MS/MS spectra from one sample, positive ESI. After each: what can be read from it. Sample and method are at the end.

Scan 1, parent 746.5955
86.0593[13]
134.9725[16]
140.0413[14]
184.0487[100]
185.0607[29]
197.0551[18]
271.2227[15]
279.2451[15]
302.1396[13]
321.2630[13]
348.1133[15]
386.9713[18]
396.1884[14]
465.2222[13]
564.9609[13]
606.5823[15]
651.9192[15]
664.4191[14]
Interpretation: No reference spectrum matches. No confident formula. Small ions: 86.0593 C4H8NO+. Eluted at 320 s.

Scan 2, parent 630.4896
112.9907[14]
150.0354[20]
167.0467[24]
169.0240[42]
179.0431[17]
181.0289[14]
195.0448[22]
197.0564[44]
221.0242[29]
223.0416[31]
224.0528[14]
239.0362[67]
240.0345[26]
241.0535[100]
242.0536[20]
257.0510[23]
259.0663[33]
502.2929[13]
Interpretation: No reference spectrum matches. No confident formula. Small ions: 169.0240 C6H5N2O4+. Eluted at 421 s.

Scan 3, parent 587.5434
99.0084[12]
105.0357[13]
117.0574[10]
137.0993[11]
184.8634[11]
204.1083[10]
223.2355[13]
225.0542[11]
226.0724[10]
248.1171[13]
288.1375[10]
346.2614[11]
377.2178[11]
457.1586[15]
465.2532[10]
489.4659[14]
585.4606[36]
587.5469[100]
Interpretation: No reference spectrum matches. No confident formula. Small ions: 99.0084 C4H3O3+. Eluted at 435 s.

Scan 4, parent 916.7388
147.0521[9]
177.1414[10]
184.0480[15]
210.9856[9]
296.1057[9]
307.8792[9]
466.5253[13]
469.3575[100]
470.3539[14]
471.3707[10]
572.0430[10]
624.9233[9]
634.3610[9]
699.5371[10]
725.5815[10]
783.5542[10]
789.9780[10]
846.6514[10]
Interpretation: Best ion formula, uncertain: C59H98NO6+. Likely class: Glycerolipids. Estimated probability 0.83. Eluted at 465 s.
Assigned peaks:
  296.1057: C21H14NO+
  469.3575: C30H47NO3+•
  470.3539: C34H46O+•
  699.5371: C47H71O4+
  725.5815: C50H77O3+

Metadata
Mass spectrometer: maXis
Study design: Cross-sectional and some longitudinal sputum samples from adult patients were profiled by untargeted LC-MS/MS to relate sputum metabolome to disease severity and microbiome. Samples were extracted with ethyl acetate/methanol and with ethanol.
Run type: blank
Method: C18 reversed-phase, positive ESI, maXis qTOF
Study: Cross Sectional CF Sputum Samples
Tags: cystic fibrosis, sputum
MassIVE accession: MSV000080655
